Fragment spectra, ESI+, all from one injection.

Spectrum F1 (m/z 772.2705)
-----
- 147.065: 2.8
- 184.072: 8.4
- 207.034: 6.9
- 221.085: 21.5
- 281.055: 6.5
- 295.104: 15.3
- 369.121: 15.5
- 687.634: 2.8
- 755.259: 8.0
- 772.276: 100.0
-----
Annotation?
Reads as siloxane background ion. Confidence 0.95. RT 9.1 min.

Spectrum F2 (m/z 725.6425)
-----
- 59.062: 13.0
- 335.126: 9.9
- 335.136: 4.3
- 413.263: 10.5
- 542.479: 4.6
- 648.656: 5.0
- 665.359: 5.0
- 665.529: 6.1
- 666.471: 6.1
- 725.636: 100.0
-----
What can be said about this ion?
Composition C43H85N2O6+; not identified further. Another ion of the same compound would help confirm this. RT 9.1 min.

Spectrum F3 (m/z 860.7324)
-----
- 547.476: 12.9 <C35H63O4+>
- 549.489: 12.3 <C35H65O4+>
- 561.456: 14.2 <C35H61O5+>
- 563.470: 12.7 <C35H63O5+>
- 575.500: 5.2 <C37H67O4+>
- 587.470: 16.2 <C37H63O5+>
- 589.484: 10.8 <C37H65O5+>
- 615.500: 11.6 <C39H67O5+>
- 843.706: 39.2 <C53H95O7+ loss of NH3>
- 860.732: 100.0 <precursor>
-----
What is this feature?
Ion formula probably C53H98NO7+. RT 9.1 min.

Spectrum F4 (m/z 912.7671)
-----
- 575.507: 2.6
- 577.521: 3.3 <C37H69O4+>
- 599.505: 16.2 <C39H67O4+>
- 601.519: 13.9 <C39H69O4+>
- 613.485: 16.1 <C39H65O5+>
- 615.500: 47.4 <C39H67O5+>
- 617.515: 3.5 <C39H69O5+>
- 877.731: 6.7 <C57H97O6+ loss of H2O + NH3>
- 895.742: 41.6 <C57H99O7+ loss of NH3>
- 912.767: 100.0 <precursor>
-----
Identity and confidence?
Ion formula probably C57H102NO7+. RT 9.2 min.

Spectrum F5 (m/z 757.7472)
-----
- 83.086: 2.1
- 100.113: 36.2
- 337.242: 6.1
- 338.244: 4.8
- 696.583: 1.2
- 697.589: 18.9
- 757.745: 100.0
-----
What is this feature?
Fragments with one fitting formula: 100.113 C6H14N+, 83.086 C6H11+. RT 9.2 min.

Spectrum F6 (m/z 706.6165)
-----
- 303.230: 3.2
- 367.335: 100.0 <C27H43+>
- 369.351: 51.6 <C27H45+>
- 671.578: 21.5 <C47H75O2+ loss of H2O + NH3>
- 688.607: 4.0 <C47H78NO2+ loss of H2O>
- 706.610: 27.8 <precursor>
-----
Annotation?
Likely the lipid CE 20:4;O (C47H76O3, [M+NH4]+). Confidence 0.73. RT 9.2 min.

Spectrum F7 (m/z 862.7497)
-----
- 549.490: 5.0 <C35H65O4+>
- 551.503: 7.6 <C35H67O4+>
- 563.467: 10.8 <C35H63O5+>
- 565.484: 11.6 <C35H65O5+>
- 575.505: 11.2 <C37H67O4+>
- 577.520: 14.1 <C37H69O4+>
- 589.484: 38.3 <C37H65O5+>
- 591.501: 6.3 <C37H67O5+>
- 845.722: 23.8 <C53H97O7+ loss of NH3>
- 862.751: 100.0 <precursor>
-----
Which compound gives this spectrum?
C53H100NO7+; most likely C53H96O7 as [M+NH4]+. No structure assigned. Confidence 0.98. RT 9.3 min.

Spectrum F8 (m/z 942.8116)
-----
- 597.487: 1.7 <C39H65O4+>
- 603.532: 3.8 <C39H71O4+>
- 615.497: 3.1 <C39H67O5+>
- 623.498: 2.0
- 627.533: 1.5 <C41H71O4+>
- 629.546: 2.7 <C41H73O4+>
- 645.542: 2.4 <C41H73O5+>
- 907.774: 18.7 <C59H103O6+ loss of H2O + NH3>
- 925.774: 4.7
- 942.800: 100.0
-----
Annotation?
C59H108NO7+; most likely C59H104O7 as [M+NH4]+. No structure assigned. Confidence 0.71. RT 9.4 min.

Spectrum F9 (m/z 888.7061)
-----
- 573.490: 7.2 <C37H65O4+>
- 575.505: 94.3 <C37H67O4+>
- 577.521: 32.6 <C37H69O4+>
- 589.483: 38.9 <C37H65O5+>
- 591.500: 76.3 <C37H67O5+>
- 597.488: 10.2 <C39H65O4+>
- 615.500: 100.0 <C39H67O5+>
- 617.518: 5.1
- 853.729: 34.5
- 871.742: 92.1
-----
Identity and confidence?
Ion formula probably C57H94NO6+. RT 9.5 min.

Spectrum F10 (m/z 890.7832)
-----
- 545.456: 26.5 <C35H61O4+>
- 571.474: 21.5
- 575.505: 23.0 <C37H67O4+>
- 577.520: 74.7 <C37H69O4+>
- 589.481: 10.0 <C37H65O5+>
- 591.499: 94.0 <C37H67O5+>
- 593.510: 22.0 <C37H69O5+>
- 603.536: 13.0 <C39H71O4+>
- 617.515: 100.0 <C39H69O5+>
- 873.756: 52.6 <C55H101O7+ loss of NH3>
-----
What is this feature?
Ion formula probably C55H104NO7+. RT 9.6 min.

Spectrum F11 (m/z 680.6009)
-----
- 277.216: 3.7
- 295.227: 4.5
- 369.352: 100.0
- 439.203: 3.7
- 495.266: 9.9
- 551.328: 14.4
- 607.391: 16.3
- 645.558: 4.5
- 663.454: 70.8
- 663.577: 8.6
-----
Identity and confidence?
[M+NH4]+ of C45H74O3; a weak lead is CCCc1oc(CCCCCCCCC(=O)OC2CCC3(C)C(=CCC4C3CCC3(C)C(C(C)CCCC(C)C)CCC43)C2)c(C)c1C or something close to it. RT 9.6 min.

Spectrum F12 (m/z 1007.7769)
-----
- 59.062: 1.6
- 922.706: 25.2 <C64H92NO3+ loss of CH11NO3>
- 925.701: 3.4
- 925.734: 4.4
- 947.707: 21.9 <C63H95O6+ loss of C2H8N2>
- 949.686: 3.3
- 949.720: 8.5 <C62H95NO6+•>
- 949.750: 2.0
- 990.852: 8.2
- 1007.786: 100.0 <precursor>
-----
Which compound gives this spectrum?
Ion formula probably C65H103N2O6+. Another ion of the same compound would help confirm this. Confidence 0.69. RT 9.7 min.

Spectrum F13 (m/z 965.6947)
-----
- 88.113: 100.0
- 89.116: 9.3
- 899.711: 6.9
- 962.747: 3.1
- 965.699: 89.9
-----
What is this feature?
Ion formula probably C61H98KO6+. Another ion of the same compound would help confirm this. RT 10.0 min.

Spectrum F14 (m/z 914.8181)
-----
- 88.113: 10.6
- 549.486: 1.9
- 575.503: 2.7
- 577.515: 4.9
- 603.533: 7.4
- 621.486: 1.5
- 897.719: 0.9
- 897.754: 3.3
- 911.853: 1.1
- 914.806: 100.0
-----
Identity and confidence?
Fragments with one fitting formula: 88.113 C5H14N+. RT 10.0 min.

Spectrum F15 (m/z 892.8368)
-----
- 88.113: 17.9
- 575.380: 1.1
- 576.499: 1.7
- 577.522: 1.2 <C37H69O4+>
- 578.521: 0.8
- 827.666: 2.4
- 874.859: 1.3
- 875.725: 1.0
- 889.874: 1.6
- 892.828: 100.0 <precursor>
-----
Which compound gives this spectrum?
Ion formula probably C56H110NO6+. Likely class: Glycerolipids. This scan alone may not settle the call. Confidence 0.77. RT 10.4 min.

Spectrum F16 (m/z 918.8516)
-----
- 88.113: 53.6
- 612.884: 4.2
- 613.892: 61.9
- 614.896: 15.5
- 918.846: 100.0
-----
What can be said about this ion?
Ion formula probably C58H112NO6+. RT 10.4 min.

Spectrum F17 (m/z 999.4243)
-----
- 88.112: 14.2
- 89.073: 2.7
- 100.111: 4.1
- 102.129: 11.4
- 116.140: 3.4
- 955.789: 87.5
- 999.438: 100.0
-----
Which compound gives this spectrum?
Fragments with one fitting formula: 102.129 C6H16N+, 88.112 C5H14N+. RT 10.5 min.

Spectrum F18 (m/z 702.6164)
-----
- 161.131: 3.4
- 255.210: 4.6 <C19H27+>
- 369.352: 42.5 <C27H45+>
- 381.352: 38.8 <C28H45+>
- 383.367: 100.0 <C28H47+>
- 685.589: 4.9 <C48H77O2+ loss of NH3>
- 702.620: 71.9 <precursor>
-----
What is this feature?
[M+NH4]+ of C48H76O2; a weak lead is SE 28:1/20:5, CCC=CCC=CCC=CCC=CCC=CCCCC(=O)OC1CCC2(C)C(=CCC3C2CCC2(C)C(C(C)CCC(C)C(C)C)CCC32)C1 or something close to it. Confidence 0.56. RT 10.5 min.
Possible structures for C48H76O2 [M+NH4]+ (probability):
0.56 SE 28:1/20:5, CCC=CCC=CCC=CCC=CCC=CCCCC(=O)OC1CCC2(C)C(=CCC3C2CCC2(C)C(C(C)CCC(C)C(C)C)CCC32)C1
0.44 not listed

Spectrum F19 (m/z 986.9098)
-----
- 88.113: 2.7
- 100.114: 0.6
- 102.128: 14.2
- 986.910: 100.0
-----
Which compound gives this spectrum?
Ion formula probably C63H120NO6+. Likely class: Glycerolipids. Confidence 0.80. RT 10.7 min.

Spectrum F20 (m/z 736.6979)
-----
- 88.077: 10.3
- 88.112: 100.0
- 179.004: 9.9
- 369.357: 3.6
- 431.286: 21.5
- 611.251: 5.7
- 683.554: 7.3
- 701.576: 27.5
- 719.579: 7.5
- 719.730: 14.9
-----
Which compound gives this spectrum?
Tentative formulas, best first: C50H90NO2+ (32% of fragment height). Fragments with one fitting formula: 88.112 C5H14N+, 88.077 C4H10NO+. RT 10.7 min.

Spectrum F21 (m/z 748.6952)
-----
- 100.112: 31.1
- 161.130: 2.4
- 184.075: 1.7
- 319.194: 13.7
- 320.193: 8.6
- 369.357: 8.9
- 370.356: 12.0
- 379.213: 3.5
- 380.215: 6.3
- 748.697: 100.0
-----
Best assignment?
Ion formula probably C51H90NO2+. RT 10.7 min.

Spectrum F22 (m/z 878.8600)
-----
- 551.536: 6.8 <C36H71O3+>
- 563.503: 5.4
- 577.541: 42.3
- 578.529: 6.2
- 579.571: 100.0 <C38H75O3+>
- 591.566: 16.5
- 593.579: 7.2
- 605.573: 56.4
- 619.609: 34.0
- 861.823: 16.3 <C56H109O5+ loss of NH3>
-----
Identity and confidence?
Composition C56H112NO5+; not identified further. This scan alone may not settle the call. Confidence 0.94. RT 11.3 min.

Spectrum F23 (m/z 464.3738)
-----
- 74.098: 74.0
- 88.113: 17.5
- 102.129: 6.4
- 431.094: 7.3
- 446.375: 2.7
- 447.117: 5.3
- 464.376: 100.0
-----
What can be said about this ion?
Fragments with one fitting formula: 102.129 C6H16N+, 88.113 C5H14N+. RT 11.4 min.

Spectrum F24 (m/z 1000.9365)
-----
- 587.507: 1.6 <C38H67O4+>
- 601.521: 12.1 <C39H69O4+>
- 677.647: 1.9 <C44H85O4+>
- 701.647: 10.7 <C46H85O4+>
- 703.662: 11.7 <C46H87O4+>
- 705.681: 1.7 <C46H89O4+>
- 715.667: 1.4
- 942.859: 1.5 <C61H114O6+•>
- 983.908: 3.4 <C64H119O6+ loss of NH3>
- 1000.931: 100.0 <precursor>
-----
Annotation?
Ion formula probably C64H122NO6+. RT 11.5 min.

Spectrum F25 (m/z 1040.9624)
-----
- 601.520: 9.9 <C39H69O4+>
- 629.552: 6.0 <C41H73O4+>
- 657.581: 1.4 <C43H77O4+>
- 685.617: 1.2 <C45H81O4+>
- 713.645: 5.6 <C47H85O4+>
- 741.678: 11.3 <C49H89O4+>
- 743.693: 14.3 <C49H91O4+>
- 769.709: 1.0 <C51H93O4+>
- 1023.936: 5.5 <C67H123O6+ loss of NH3>
- 1040.963: 100.0 <precursor>
-----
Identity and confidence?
Ion formula probably C67H126NO6+. RT 11.6 min.

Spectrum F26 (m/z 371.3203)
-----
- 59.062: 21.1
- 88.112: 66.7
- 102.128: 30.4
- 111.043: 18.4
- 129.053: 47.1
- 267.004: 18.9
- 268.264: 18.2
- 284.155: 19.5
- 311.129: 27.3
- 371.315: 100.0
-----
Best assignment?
Fragments with one fitting formula: 102.128 C6H16N+, 88.112 C5H14N+. RT 12.1 min.

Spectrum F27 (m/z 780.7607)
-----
- 369.352: 100.0 <C27H45+>
- 597.487: 3.5
- 721.478: 4.9
- 745.626: 7.5
- 780.761: 36.1 <precursor>
-----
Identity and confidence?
Likely the lipid CE 26:1 (C53H94O2, [M+NH4]+). Confidence 0.76. RT 12.5 min.

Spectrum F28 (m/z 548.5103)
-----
- 88.113: 6.5
- 102.128: 7.7
- 107.049: 16.5 <C7H7O+>
- 149.059: 35.9 <C9H9O2+>
- 167.070: 20.3 <C9H11O3+>
- 419.353: 79.6 <C27H47O3+>
- 475.416: 100.0 <C31H55O3+ loss of C4H11N>
- 489.252: 5.6
- 531.478: 15.7 <C35H63O3+ loss of NH3>
- 548.504: 96.1 <precursor>
-----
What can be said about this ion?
[M+NH4]+ of C35H62O3; probably Irganox 1076, CCCCCCCCCCCCCCCCCCOC(=O)CCc1cc(C(C)(C)C)c(O)c(C(C)(C)C)c1 or a near isomer. Confidence 0.90. RT 12.9 min.
Possible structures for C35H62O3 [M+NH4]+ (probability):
0.41 Irganox 1076, CCCCCCCCCCCCCCCCCCOC(=O)CCc1cc(C(C)(C)C)c(O)c(C(C)(C)C)c1
0.59 not listed

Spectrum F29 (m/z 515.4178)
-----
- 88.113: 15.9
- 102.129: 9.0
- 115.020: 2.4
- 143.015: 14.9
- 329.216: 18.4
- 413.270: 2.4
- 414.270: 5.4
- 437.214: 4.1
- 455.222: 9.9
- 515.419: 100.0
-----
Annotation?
Fragments with one fitting formula: 102.129 C6H16N+, 88.113 C5H14N+. RT 13.7 min.

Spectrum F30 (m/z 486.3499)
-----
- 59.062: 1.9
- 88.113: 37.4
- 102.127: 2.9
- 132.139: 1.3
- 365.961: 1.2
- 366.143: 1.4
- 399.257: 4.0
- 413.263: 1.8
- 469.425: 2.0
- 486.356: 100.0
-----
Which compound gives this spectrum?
Fragments with one fitting formula: 102.127 C6H16N+, 88.113 C5H14N+. RT 15.3 min.

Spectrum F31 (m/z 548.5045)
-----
- 88.113: 5.0
- 102.128: 7.2
- 107.049: 16.9 <C7H7O+>
- 149.059: 38.8 <C9H9O2+>
- 163.111: 5.9 <C11H15O+>
- 167.069: 19.4 <C9H11O3+>
- 419.353: 81.2 <C27H47O3+>
- 475.415: 100.0 <C31H55O3+ loss of C4H11N>
- 531.476: 15.6 <C35H63O3+ loss of NH3>
- 548.504: 95.5 <precursor>
-----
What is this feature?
[M+NH4]+ of C35H62O3; probably Irganox 1076, CCCCCCCCCCCCCCCCCCOC(=O)CCc1cc(C(C)(C)C)c(O)c(C(C)(C)C)c1 or a near isomer. Likely class: Fatty Acyls. Confidence 0.87. RT 15.6 min.
Possible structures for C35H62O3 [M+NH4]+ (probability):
0.38 Irganox 1076, CCCCCCCCCCCCCCCCCCOC(=O)CCc1cc(C(C)(C)C)c(O)c(C(C)(C)C)c1
0.03 octadecyl 3-(2,3-ditert-butyl-4-hydroxyphenyl)propanoate, CCCCCCCCCCCCCCCCCCOC(=O)CCc1ccc(O)c(C(C)(C)C)c1C(C)(C)C
0.59 not listed

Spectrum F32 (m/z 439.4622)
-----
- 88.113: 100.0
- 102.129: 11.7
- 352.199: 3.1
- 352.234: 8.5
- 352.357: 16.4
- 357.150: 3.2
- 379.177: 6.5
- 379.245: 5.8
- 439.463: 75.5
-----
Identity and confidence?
Tentative formulas, best first: C28H59N2O+ (43% of fragment height). Fragments with one fitting formula: 102.129 C6H16N+, 88.113 C5H14N+. RT 15.9 min.

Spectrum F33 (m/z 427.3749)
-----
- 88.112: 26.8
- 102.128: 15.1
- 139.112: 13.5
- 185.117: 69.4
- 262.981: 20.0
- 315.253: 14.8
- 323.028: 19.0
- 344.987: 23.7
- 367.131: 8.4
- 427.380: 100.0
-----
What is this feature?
Fragments with one fitting formula: 102.128 C6H16N+, 88.112 C5H14N+. RT 16.2 min.

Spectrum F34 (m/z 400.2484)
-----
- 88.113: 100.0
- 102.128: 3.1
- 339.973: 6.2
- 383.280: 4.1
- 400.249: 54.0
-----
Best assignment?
Tentative formulas, best first: C24H34NO4+ (52% of fragment height). Fragments with one fitting formula: 88.113 C5H14N+. RT 16.4 min.

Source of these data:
Source: Rattus norvegicus
Sample: sex: Male; time: 14 week of age; material: plasma; method: RP LC-QTOF; strain: high capacity runner (HCR); treatment: untrained control
Project: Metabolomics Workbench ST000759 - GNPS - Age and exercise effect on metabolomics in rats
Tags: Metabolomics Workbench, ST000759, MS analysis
